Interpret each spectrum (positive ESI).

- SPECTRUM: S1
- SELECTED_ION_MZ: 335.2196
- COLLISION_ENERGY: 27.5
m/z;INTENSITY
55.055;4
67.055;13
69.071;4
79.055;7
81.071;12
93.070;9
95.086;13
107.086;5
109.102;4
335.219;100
C18H32NaO4+; most likely C18H32O4 as [M+Na]+. No structure assigned.
Assigned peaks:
  55.055 = C4H7+
  67.055 = C5H7+
  69.071 = C5H9+
  79.055 = C6H7+
  81.071 = C6H9+
  93.070 = C7H9+
  95.086 = C7H11+
  107.086 = C8H11+
  109.102 = C8H13+
  335.219 = precursor

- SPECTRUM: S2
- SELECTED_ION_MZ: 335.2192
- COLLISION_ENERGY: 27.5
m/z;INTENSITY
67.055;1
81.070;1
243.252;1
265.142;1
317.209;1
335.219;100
C18H32NaO4+; most likely C18H32O4 as [M+Na]+. No structure assigned.
Assigned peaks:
  67.055 = C5H7+
  81.070 = C6H9+
  265.142 = C13H22NaO4+ (loss of C5H10)
  317.209 = C18H30NaO3+ (loss of H2O)
  335.219 = precursor
Structure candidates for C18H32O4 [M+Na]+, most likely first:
  CCCCCC1OC1CC1OC1CCCCCCCC(=O)O 0.12
  not listed 0.88

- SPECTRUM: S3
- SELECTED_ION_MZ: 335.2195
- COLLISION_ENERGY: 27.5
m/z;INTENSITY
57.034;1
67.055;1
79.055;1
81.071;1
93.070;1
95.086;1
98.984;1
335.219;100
C18H32NaO4+; most likely C18H32O4 as [M+Na]+. No structure assigned.
Assigned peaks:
  57.034 = C3H5O+
  67.055 = C5H7+
  79.055 = C6H7+
  81.071 = C6H9+
  93.070 = C7H9+
  95.086 = C7H11+
  335.219 = precursor

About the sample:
Study organism: Stemona japonica
Acquired on: Q Exactive
Title: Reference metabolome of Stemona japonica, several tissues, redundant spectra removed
